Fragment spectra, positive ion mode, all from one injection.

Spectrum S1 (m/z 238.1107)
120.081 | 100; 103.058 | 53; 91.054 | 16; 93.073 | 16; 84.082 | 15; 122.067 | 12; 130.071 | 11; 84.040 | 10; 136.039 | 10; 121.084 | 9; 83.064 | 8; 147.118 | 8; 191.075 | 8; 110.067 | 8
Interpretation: Fragments with one fitting formula: 84.082 C5H10N+. Candidate ion formulas, none certain: C9H20NO4S+ 0.19. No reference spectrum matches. Elutes at 3.5 min.

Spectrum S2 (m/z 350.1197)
114.039 | 100 (C5H8NS+); 160.044 | 64 (C6H10NO2S+ (loss of C10H10N2O2)); 142.034 | 14; 110.073 | 13; 102.058 | 9; 129.102 | 8 (C6H13N2O+); 136.080 | 8 (C5H14NOS+); 127.049 | 7 (C5H7N2O2+); 87.025 | 7 (C4H7S+); 130.088 | 7 (C6H12NO2+); 115.042 | 6; 84.084 | 6; 91.055 | 6 (C7H7+); 300.077 | 6 (C15H14N3O2S+ (loss of CH6O2))
Interpretation: [M+H]+ of C16H19N3O4S; a weak lead is Ampicillin, CC1(C)SC2C(NC(=O)C(N)c3ccccc3)C(=O)N2C1C(=O)O or something close to it. This scan alone may not settle the call. Elutes at 3.6 min.
Possible structures for C16H19N3O4S [M+H]+ (probability): Ampicillin, CC1(C)SC2C(NC(=O)C(N)c3ccccc3)C(=O)N2C1C(=O)O (0.54) | CC1(C)SC2C(NC(=O)COc3ccccc3)C(=O)N2C1C(N)=O (0.03) | other (0.43)

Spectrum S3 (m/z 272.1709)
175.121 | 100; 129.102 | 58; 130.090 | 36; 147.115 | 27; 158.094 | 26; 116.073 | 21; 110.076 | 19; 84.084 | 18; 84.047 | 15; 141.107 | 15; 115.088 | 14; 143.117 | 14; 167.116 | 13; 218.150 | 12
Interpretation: Fragments with one fitting formula: 115.088 C5H11N2O+. No confident formula. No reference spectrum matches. Elutes at 3.7 min.

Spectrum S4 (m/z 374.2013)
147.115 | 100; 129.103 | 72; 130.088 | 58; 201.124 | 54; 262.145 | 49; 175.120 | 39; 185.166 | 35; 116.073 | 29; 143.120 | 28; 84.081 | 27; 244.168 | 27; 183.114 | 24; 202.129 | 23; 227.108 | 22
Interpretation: Fragments with one fitting formula: 143.120 C7H15N2O+, 84.081 C5H10N+. Often a marker: 84.081 (lysine or pipecolate immonium); isomers are possible. No confident formula. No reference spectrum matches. Elutes at 3.7 min.

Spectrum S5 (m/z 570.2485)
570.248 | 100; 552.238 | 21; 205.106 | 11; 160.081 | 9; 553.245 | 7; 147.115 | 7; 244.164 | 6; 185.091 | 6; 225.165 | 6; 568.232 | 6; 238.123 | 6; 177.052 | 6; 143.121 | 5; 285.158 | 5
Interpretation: Precursor loses H2O to 552.238. No confident formula. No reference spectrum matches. Elutes at 3.8 min.

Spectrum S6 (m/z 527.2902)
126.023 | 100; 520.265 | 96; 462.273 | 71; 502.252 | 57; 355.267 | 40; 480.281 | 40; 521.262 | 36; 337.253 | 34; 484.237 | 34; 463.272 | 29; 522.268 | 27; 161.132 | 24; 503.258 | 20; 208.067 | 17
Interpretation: Precursor loses CH2O2 + H2O to 463.272. No confident formula. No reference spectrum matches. Elutes at 3.9 min.

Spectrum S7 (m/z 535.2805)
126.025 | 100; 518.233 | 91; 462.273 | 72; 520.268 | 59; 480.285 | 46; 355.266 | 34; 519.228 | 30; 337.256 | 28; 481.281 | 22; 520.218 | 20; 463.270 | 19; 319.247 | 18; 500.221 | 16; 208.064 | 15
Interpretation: Best ion formula, uncertain: C26H39N4O8+. This scan alone may not settle the call. Elutes at 3.9 min.

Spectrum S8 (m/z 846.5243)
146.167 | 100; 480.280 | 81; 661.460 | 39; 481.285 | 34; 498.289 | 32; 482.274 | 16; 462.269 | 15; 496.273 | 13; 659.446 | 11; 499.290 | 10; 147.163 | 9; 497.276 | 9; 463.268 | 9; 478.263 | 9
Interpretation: Fragments with one fitting formula: 146.167 C7H20N3+. No confident formula. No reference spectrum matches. Elutes at 4.2 min.

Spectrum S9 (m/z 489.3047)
233.164 | 100 (C14H21N2O+); 120.082 | 61 (C8H10N+); 261.161 | 22; 116.070 | 16 (C5H10NO2+); 229.153 | 11 (C11H21N2O3+); 121.086 | 11; 234.164 | 6; 133.103 | 6 (C10H13+); 187.104 | 5; 177.158 | 5 (C8H21N2O2+); 191.090 | 5; 268.172 | 5 (C18H22NO+); 230.153 | 5; 271.216 | 5 (C18H27N2+)
Interpretation: Best ion formula, uncertain: C26H41N4O5+. Elutes at 4.6 min.

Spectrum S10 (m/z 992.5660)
510.258 | 100; 116.071 | 53 (C5H10NO2+); 373.209 | 47; 488.276 | 40; 489.270 | 17; 374.230 | 10; 117.077 | 10; 227.185 | 10 (C11H23N4O+); 345.219 | 8; 865.925 | 7; 511.252 | 6; 173.129 | 6 (C8H17N2O2+); 947.592 | 6; 278.121 | 6
Interpretation: C52H78N7O12+; most likely C26H37N3O6 as [2M+NH4]+. No structure assigned. This ion alone may not settle the call. Elutes at 5.7 min.

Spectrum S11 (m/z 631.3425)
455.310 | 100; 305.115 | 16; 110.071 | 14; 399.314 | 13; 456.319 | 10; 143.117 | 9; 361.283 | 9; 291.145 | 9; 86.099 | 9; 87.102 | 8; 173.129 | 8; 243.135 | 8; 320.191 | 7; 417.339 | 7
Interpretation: Precursor loses C6H8O6 to 455.310. No confident formula. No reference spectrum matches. Elutes at 6.0 min.

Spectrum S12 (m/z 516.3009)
313.272 | 100 (C19H37O3+); 146.981 | 86; 459.248 | 33; 184.071 | 19; 314.279 | 18; 86.097 | 12 (C5H12N+); 104.105 | 8; 95.086 | 7 (C7H11+); 257.243 | 6; 460.261 | 5; 240.101 | 5 (C15H14NO2+); 199.147 | 4 (C15H19+); 83.085 | 4 (C6H11+); 227.138 | 4
Interpretation: [M+H]+ of C26H45NO7S; a weak lead is Taurocholic acid, CC(CCC(=O)NCCS(=O)(=O)O)C1CCC2C3C(O)CC4CC(O)CCC4(C)C3CC(O)C12C or something close to it. This scan alone may not settle the call. Elutes at 6.6 min.

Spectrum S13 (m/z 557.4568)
557.456 | 100 (C36H61O4+ (precursor)); 175.148 | 32 (C13H19+); 187.148 | 30 (C14H19+); 279.231 | 30 (C18H31O2+); 161.134 | 29 (C12H17+); 147.115 | 25 (C11H15+); 521.444 | 25; 105.071 | 24 (C8H9+); 121.103 | 22 (C9H13+); 401.339 | 19 (C27H45O2+ (loss of C9H16O2)); 93.071 | 18 (C7H9+); 201.168 | 18; 387.329 | 18 (C26H43O2+ (loss of C10H18O2)); 107.086 | 17 (C8H11+)
Interpretation: Best ion formula, uncertain: C36H61O4+. Elutes at 6.8 min.

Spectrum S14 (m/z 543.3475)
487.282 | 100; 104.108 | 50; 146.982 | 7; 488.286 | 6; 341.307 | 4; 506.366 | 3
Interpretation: Precursor loses C4H8 to 487.282. Fragments with one fitting formula: 104.108 C5H14NO+. Often a marker: 104.108 (choline); isomers are possible. No confident formula. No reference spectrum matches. Elutes at 7.4 min.

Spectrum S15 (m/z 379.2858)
105.072 | 100; 91.056 | 100 (C7H7+); 133.102 | 80 (C10H13+); 143.086 | 77 (C11H11+); 131.087 | 76 (C10H11+); 145.102 | 76 (C11H13+); 185.133 | 67 (C14H17+ (loss of C9H22O4)); 161.133 | 59 (C12H17+); 119.087 | 58 (C9H11+); 171.115 | 55 (C13H15+); 107.087 | 49 (C8H11+); 93.072 | 47 (C7H9+); 203.179 | 41 (C15H23+ (loss of C8H16O4)); 117.072 | 35
Interpretation: C23H39O4+; most likely C23H38O4 as [M+H]+. No structure assigned. Class: Glycerolipids. Elutes at 7.8 min.

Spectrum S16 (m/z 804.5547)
146.983 | 100; 184.074 | 85; 621.485 | 52; 745.487 | 42; 804.559 | 41 (C44H80NNaO8P+ (precursor)); 746.484 | 18; 599.506 | 18; 622.491 | 18; 86.098 | 13 (C5H12N+); 620.475 | 12; 465.241 | 11; 623.505 | 10; 624.512 | 9; 625.520 | 9
Interpretation: A weak lead: PC 36:4, C44H80NO8P, [M+Na]+. Elutes at 8.1 min.

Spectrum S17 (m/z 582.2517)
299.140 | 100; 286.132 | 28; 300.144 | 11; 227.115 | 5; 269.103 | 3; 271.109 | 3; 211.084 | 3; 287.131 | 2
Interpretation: Candidate ion formulas, none certain: C28H40NO12+ 0.21. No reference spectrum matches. Elutes at 9.3 min.

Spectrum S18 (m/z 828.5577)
184.076 | 100 (C12H10NO+); 305.984 | 18; 828.549 | 13 (C48H79NO8P+ (precursor)); 576.354 | 7; 91.069 | 7; 486.185 | 7; 89.063 | 6; 169.159 | 6 (C11H21O+); 286.076 | 6; 427.318 | 6; 117.078 | 5
Interpretation: Best ion formula, uncertain: C48H79NO8P+. Elutes at 9.4 min.

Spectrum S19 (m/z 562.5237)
264.269 | 100 (C18H34N+); 265.274 | 19; 282.280 | 14 (C18H36NO+); 135.008 | 6; 560.267 | 5; 252.267 | 5 (C17H34N+); 514.298 | 4; 386.972 | 3
Interpretation: A weak lead: Cer 36:3;O2, C36H67NO3, [M+H]+. Elutes at 11.1 min.

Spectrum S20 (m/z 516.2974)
126.021 | 100 (C2H8NO3S+); 199.145 | 38; 337.254 | 35; 213.165 | 27; 159.119 | 24; 462.271 | 23 (C26H40NO4S+ (loss of 3 H2O)); 208.064 | 22 (C7H14NO4S+); 227.144 | 20; 161.132 | 19 (C12H17+); 338.253 | 18; 185.135 | 18 (C11H21S+); 157.098 | 18; 175.152 | 17 (C10H23S+); 133.099 | 15
Interpretation: C26H46NO7S+; most likely C26H45NO7S as [M+H]+. No structure assigned. Class: Steroids and steroid derivatives. Elutes at 13.3 min.
Possible structures for C26H45NO7S [M+H]+ (probability): taurohyocholic acid, CC(CCC(=O)NCCS(=O)(=O)O)C1CCC2C3C(O)C(O)C4CC(O)CCC4(C)C3CCC12C (0.30) | CC(CCC(=O)NCCS(=O)(=O)O)C1CCC2C3(O)CCC4CC(O)CCC4(C)C3CC(O)C12C (0.12) | CC(CCC(=O)NCCS(=O)(=O)O)C1CCC2(O)C3C(O)CC4CC(O)CCC4(C)C3CCC12C (0.07) | other (0.51)

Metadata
Sample origin: Mus musculus
Mass spectrometer: maXis
Material: ileum
Background: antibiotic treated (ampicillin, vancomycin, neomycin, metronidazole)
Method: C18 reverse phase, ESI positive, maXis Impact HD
Extract: methanol-water (7:3)
Health: healthy
Treatment: gavage of Tyrosocholic acid
Data set: Antibiotic Mice All Tissue
Repository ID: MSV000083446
